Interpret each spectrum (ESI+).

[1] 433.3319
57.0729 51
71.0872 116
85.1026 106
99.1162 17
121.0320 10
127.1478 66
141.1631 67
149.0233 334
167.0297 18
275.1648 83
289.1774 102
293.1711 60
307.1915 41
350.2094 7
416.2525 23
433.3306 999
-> Ion C27H45O4+, likely [M+H]+ of C27H44O4; structure open. A better scan would help confirm this. Estimated probability 0.78. Eluted at 303 s.
Structure candidates for C27H44O4 [M+H]+, most likely first: 7% CC(CCCOC(=O)c1ccccc1C(=O)OCCC(C)CC(C)(C)C)CC(C)(C)C (in silico); 4% CCCOC(=O)CCC(C)C1CCC2C3CCC4CC(=O)CCC4(C)C3CC(O)C12C; 3% CC(C)CCCCCCCOC(=O)c1ccccc1C(=O)OCCCCCCC(C)C; 86% something else
Assigned peaks: 433.3306 C27H45O4+ (precursor); 307.1915 C18H27O4+; 275.1648 C17H23O3+; 149.0233 C8H5O3+; 141.1631 C10H21+; 127.1478 C9H19+; 99.1162 C7H15+

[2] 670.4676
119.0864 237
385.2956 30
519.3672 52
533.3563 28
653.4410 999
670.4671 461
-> Ion C40H64NO7+, likely [M+NH4]+ of C40H60O7; structure open. Estimated probability 0.79. Eluted at 320 s.
Structure candidates for C40H60O7 [M+NH4]+, most likely first: 30% CCCCCCCCCCCCCCCCCC(=O)OCC(O)C1OC(c2ccc(C)cc2)OC2COC(c3ccc(C)cc3)OC21; 3% CCCCCCCCCCCCCCCCCC(=O)OCC(O)C1OC(c2ccc(C)c(C)c2)OC2COC(c3ccccc3)OC21 (in silico); 3% CCCCCCCCCCCCCCCC(=O)OCC(O)C1OC(c2ccc(CC)cc2)OC2COC(c3ccc(CC)cc3)OC21 (in silico); 64% something else
Assigned peaks: 670.4671 C40H64NO7+ (precursor); 653.4410 C40H61O7+ loss of NH3; 519.3672 C31H51O6+; 119.0864 C9H11+

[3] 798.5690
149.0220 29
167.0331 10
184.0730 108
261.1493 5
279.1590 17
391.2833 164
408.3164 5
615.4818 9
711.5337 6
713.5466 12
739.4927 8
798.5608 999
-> Likely the lipid PC 36:4;O (C44H80NO9P, [M+H]+). Estimated probability 0.74. Eluted at 326 s.
Assigned peaks: 798.5608 C44H81NO9P+ (precursor); 739.4927 C41H72O9P+ loss of C3H9N; 713.5466 C41H78O7P+ loss of C3H3NO2; 391.2833 C24H39O4+; 279.1590 C16H23O4+; 184.0730 C5H15NO4P+; 167.0331 C8H7O4+

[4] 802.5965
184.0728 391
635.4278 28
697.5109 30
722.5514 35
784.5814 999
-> Ion C44H85NO9P+, likely [M+H]+ of C44H84NO9P; structure open. Likely class: Glycerophospholipids. Estimated probability 0.79. Eluted at 304 s.
Assigned peaks: 784.5814 C44H83NO8P+ loss of H2O; 184.0728 C5H15NO4P+

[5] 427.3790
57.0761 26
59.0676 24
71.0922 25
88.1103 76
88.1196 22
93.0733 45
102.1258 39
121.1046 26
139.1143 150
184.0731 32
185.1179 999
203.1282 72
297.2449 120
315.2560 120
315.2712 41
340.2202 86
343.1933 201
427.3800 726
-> Ion C26H51O4+, likely [M+H]+ of C26H50O4; structure open. Likely class: Fatty Acyls. A better scan would help confirm this. Estimated probability 0.93. Eluted at 328 s.
Structure candidates for C26H50O4 [M+H]+, most likely first: 30% Dioctyl sebacate, CCCCCCCCOC(=O)CCCCCCCCC(=O)OCCCCCCCC; 7% bis (2ethylhexyl) sebacate, CCCCC(CC)COC(=O)CCCCCCCCC(=O)OCC(CC)CCCC; 5% 10-O-(2-ethylhexyl) 1-O-octyl decanedioate, CCCCCCCCOC(=O)CCCCCCCCC(=O)OCC(CC)CCCC; 3% bis(6-methylheptyl) decanedioate, CC(C)CCCCCOC(=O)CCCCCCCCC(=O)OCCCCCC(C)C; 55% something else
Assigned peaks: 427.3800 C26H51O4+ (precursor); 203.1282 C10H19O4+; 185.1179 C10H17O3+

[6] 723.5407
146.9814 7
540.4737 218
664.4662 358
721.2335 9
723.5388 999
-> A weak lead: SM 34:2;O2, C39H77N2O6P, [M+Na]+. Estimated probability 0.55. Eluted at 311 s.
Assigned peaks: 723.5388 C39H77N2NaO6P+ (precursor); 664.4662 C36H68NNaO6P+ loss of C3H9N; 540.4737 C34H63NNaO2+

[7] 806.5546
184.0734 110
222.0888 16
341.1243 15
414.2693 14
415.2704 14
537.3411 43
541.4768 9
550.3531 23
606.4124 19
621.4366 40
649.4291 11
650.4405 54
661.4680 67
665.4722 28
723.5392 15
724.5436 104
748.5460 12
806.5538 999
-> Best ion formula, uncertain: C42H81NO11P+. Estimated probability 0.51. Eluted at 309 s.
Assigned peaks: 806.5538 C42H81NO11P+ (precursor); 748.5460 C40H79NO9P+ loss of C2H2O2; 665.4722 C35H70O9P+; 650.4405 C33H65NO9P+; 606.4124 C31H61NO8P+; 550.3531 C27H53NO8P+; 541.4768 C33H66O3P+; 415.2704 C22H39O7+; 341.1243 C16H21O8+; 222.0888 C8H17NO4P+; 184.0734 C5H15NO4P+

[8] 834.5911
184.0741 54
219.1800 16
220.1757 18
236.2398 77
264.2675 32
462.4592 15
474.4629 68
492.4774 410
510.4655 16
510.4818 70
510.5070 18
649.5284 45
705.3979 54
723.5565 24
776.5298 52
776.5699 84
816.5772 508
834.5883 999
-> Ion formula C44H84NO13+; adduct and structure open. Eluted at 312 s.

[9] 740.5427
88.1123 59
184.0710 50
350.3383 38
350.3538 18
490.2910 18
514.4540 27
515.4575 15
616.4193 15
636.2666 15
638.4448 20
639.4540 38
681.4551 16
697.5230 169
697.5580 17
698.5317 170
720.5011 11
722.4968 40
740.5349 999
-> Losses from the precursor: C2H2O to 698.5317. Small ions: 88.1123 C5H14N+. Eluted at 306 s.

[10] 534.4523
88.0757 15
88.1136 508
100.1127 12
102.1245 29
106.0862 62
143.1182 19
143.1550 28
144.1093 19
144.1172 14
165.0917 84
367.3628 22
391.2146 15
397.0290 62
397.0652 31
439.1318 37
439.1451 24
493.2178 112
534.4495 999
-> Small ions: 143.1550 C8H19N2+, 106.0862 C4H12NO2+. Eluted at 320 s.

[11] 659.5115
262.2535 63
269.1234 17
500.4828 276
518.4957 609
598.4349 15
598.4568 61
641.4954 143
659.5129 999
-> A weak lead: PE-Cer 34:2;O2, C36H71N2O6P, [M+H]+. Estimated probability 0.52. Eluted at 323 s.
Assigned peaks: 659.5129 C36H72N2O6P+ (precursor); 598.4568 C34H65NO5P+ loss of C2H7NO; 518.4957 C34H64NO2+; 500.4828 C34H62NO+; 262.2535 C18H32N+

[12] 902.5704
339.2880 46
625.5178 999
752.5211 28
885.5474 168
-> Ion C47H85NO13P+, likely [M+NH4]+ of C47H81O13P; structure open. Likely class: Glycerophospholipids. Estimated probability 0.82. Eluted at 330 s.
Assigned peaks: 885.5474 C47H82O13P+ loss of NH3; 339.2880 C21H39O3+

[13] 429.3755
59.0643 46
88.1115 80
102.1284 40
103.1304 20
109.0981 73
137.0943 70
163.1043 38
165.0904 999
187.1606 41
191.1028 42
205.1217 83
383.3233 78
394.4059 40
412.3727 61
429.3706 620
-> Best ion formula, uncertain: C29H49O2+. A better scan would help confirm this. Estimated probability 0.79. Eluted at 302 s.
Assigned peaks: 429.3706 C29H49O2+ (precursor); 205.1217 C13H17O2+; 165.0904 C10H13O2+

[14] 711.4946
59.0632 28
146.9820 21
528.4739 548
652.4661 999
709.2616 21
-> Best ion formula, uncertain: C42H67N2O7+. This ion alone may not settle the call. Estimated probability 0.83. Eluted at 323 s.
Assigned peaks: 652.4661 C41H64O6+•

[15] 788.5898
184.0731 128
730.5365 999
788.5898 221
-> Best ion formula, uncertain: C42H83N3O8P+. Estimated probability 0.58. Eluted at 331 s.
Structure candidates for C42H82N3O8P [M+H]+, most likely first: 14% CCCCCCCCCCCCCCCC(=O)OCC(COP(=O)([O-])OCC[N+](C)(C)C)OC(=O)CCCCCCCCCCCCC1(CCCC)N=N1; 5% CCCCCCCCCCCCCCCCCC(=O)OCC(COP(=O)([O-])OCC[N+](C)(C)C)OC(=O)CCCCCCCCCCC1(CCCC)N=N1; 3% CCCCCCCCCCCCCCCCCC(=O)OCC(COP(=O)([O-])OCC[N+](C)(C)C)OC(=O)CCCCC1(CCCCCCCCCC)N=N1; 78% something else
Assigned peaks: 788.5898 C42H83N3O8P+ (precursor); 730.5365 C40H77NO8P+ loss of C2H6N2; 184.0731 C5H15NO4P+

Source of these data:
Source: Homo sapiens
Clinical group: healthy control
Method: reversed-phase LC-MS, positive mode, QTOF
Material: plasma
Treatment: peak exercise
Data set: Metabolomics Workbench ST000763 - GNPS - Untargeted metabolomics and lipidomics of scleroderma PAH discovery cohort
